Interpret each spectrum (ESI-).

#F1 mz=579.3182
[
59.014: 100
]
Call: Best ion formula, uncertain: C31H47O10-. Confidence 0.69. CE 27.5.
Peak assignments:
- 59.014 = C2H3O2-

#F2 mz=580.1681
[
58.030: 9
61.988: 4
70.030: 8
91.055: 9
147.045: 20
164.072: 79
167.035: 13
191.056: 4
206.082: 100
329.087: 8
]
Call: By mass alone: 91.055 C7H7-, 70.030 C3H4NO-, 58.030 C2H4NO-. No formula scored well. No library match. CE 27.5.

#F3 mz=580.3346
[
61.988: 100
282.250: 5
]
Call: Tentative formulas, best first: C27H50NO12- (71% of fragment height). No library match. CE 27.5.

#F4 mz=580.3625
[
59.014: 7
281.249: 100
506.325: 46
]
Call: Tentatively the lipid LPC 18:1 (C26H52NO7P, [M+CH3COO]-). Confidence 0.51. CE 27.5.
Peak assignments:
- 506.325 = C25H49NO7P- loss of C3H6O2
- 281.249 = C18H33O2-
- 59.014 = C2H3O2-

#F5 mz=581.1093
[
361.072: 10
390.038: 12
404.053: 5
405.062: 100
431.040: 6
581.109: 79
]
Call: Ion C32H21O11-, likely [M-H]- of C32H22O11; structure open. Confidence 0.72. CE 27.5.
Peak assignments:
- 581.109 = C32H21O11- (precursor)
- 405.062 = C22H13O8- loss of C10H8O3
- 361.072 = C21H13O6-

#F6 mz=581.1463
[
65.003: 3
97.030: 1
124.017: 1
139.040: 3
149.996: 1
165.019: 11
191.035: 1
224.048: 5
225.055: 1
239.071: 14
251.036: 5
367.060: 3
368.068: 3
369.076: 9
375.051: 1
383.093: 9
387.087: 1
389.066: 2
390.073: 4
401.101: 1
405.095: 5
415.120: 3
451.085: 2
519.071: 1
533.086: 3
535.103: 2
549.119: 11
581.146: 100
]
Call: Best ion formula, uncertain: C33H25O10-. Confidence 0.58. CE 27.5.
Ranked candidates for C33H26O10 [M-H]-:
- 2,3-Dihydroheveaflavone, COc1ccc(-c2cc(=O)c3c(O)cc(OC)c(-c4cc(C5CC(=O)c6c(O)cc(OC)cc6O5)ccc4O)c3o2)cc1, p=14%
- COc1ccc(-c2cc(=O)c3c(O)cc(O)c(-c4cc(C5CC(=O)c6c(O)cc(OC)cc6O5)ccc4OC)c3o2)cc1, p=9%
- COc1ccc(C2CC(=O)c3c(cc(OC)c(C)c3O)O2)cc1-c1c(O)cc(O)c2c(=O)cc(-c3ccc(O)cc3)oc12, p=4%
- something else, p=73%
Peak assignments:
- 581.146 = C33H25O10- (precursor)
- 549.119 = C32H21O9- loss of CH4O
- 535.103 = C31H19O9- loss of C2H6O
- 387.087 = C23H15O6- loss of C10H10O4
- 383.093 = C24H15O5- loss of C9H10O5
- 375.051 = C21H11O7-
- 369.076 = C23H13O5-
- 368.068 = C23H12O5-•
- 239.071 = C15H11O3-
- 225.055 = C14H9O3-
- 224.048 = C14H8O3-•
- 191.035 = C10H7O4-
- 165.019 = C8H5O4-
- 139.040 = C7H7O3-
- 97.030 = C5H5O2-
- 65.003 = C4HO-

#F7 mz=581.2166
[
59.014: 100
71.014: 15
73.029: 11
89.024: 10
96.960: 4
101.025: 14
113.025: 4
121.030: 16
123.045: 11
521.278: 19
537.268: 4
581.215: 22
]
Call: By mass alone: 123.045 C7H7O2-, 101.025 C4H5O3-, 89.024 C3H5O3-, 73.029 C3H5O2-, 71.014 C3H3O2-, 59.014 C2H3O2-. No formula scored well. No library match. CE 27.5.

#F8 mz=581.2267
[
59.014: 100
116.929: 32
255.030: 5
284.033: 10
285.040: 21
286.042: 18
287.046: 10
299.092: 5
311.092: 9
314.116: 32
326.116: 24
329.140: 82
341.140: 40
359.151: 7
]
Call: Best ion formula, uncertain: C28H37O13-. Confidence 0.83. CE 27.5.
Peak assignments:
- 359.151 = C20H23O6-
- 341.140 = C20H21O5-
- 329.140 = C19H21O5-
- 326.116 = C19H18O5-•
- 314.116 = C18H18O5-•
- 311.092 = C18H15O5-
- 299.092 = C17H15O5-
- 59.014 = C2H3O2-

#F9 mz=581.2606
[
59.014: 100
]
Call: Ion C29H41O12-, likely [M+HCOO]- of C28H40O10; structure open. Confidence 0.72. CE 27.5.
Peak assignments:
- 59.014 = C2H3O2-

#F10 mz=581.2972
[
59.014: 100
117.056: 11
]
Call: Best ion formula, uncertain: C30H45O11-. Confidence 0.73. CE 27.5.
Peak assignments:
- 117.056 = C5H9O3-
- 59.014 = C2H3O2-

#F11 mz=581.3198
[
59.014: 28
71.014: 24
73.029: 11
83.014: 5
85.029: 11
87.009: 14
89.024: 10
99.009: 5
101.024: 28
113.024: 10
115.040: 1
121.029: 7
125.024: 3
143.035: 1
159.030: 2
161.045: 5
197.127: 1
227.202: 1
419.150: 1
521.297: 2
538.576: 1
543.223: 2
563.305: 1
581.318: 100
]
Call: Best ion formula, uncertain: C27H49O13-. Confidence 0.51. CE 27.5.
Peak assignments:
- 581.318 = C27H49O13- (precursor)
- 521.297 = C25H45O11- loss of C2H4O2
- 227.202 = C14H27O2-
- 161.045 = C6H9O5-
- 159.030 = C6H7O5-
- 143.035 = C6H7O4-
- 125.024 = C6H5O3-
- 121.029 = C7H5O2-
- 115.040 = C5H7O3-
- 113.024 = C5H5O3-
- 101.024 = C4H5O3-
- 99.009 = C4H3O3-
- 89.024 = C3H5O3-
- 87.009 = C3H3O3-
- 85.029 = C4H5O2-
- 83.014 = C4H3O2-
- 73.029 = C3H5O2-
- 71.014 = C3H3O2-
- 59.014 = C2H3O2-

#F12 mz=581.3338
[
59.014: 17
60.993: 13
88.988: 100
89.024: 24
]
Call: Best ion formula, uncertain: C31H49O10-. Confidence 0.81. CE 27.5.
Peak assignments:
- 89.024 = C3H5O3-
- 88.988 = C2HO4-
- 60.993 = CHO3-
- 59.014 = C2H3O2-

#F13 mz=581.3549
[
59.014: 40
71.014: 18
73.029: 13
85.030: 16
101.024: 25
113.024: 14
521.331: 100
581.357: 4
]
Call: Best ion formula, uncertain: C28H53O12-. Confidence 0.89. CE 27.5.
Peak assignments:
- 581.357 = C28H53O12- (precursor)
- 113.024 = C5H5O3-
- 101.024 = C4H5O3-
- 85.030 = C4H5O2-
- 73.029 = C3H5O2-
- 71.014 = C3H3O2-
- 59.014 = C2H3O2-

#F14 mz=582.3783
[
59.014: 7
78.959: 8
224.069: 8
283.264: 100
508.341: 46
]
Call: Tentatively the lipid LPC 18:0 (C26H54NO7P, [M+CH3COO]-). Confidence 0.66. CE 27.5.
Peak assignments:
- 508.341 = C25H51NO7P- loss of C3H6O2
- 283.264 = C18H35O2-
- 224.069 = C7H15NO5P-
- 78.959 = O3P-
- 59.014 = C2H3O2-

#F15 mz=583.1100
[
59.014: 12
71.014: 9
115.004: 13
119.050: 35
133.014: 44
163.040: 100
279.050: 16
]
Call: By mass alone: 115.004 C4H3O4-, 71.014 C3H3O2-, 59.014 C2H3O2-. No formula scored well. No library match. CE 27.5.

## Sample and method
Study organism: Taxus wallichiana var. chinensis
Instrument: Q Exactive
Project: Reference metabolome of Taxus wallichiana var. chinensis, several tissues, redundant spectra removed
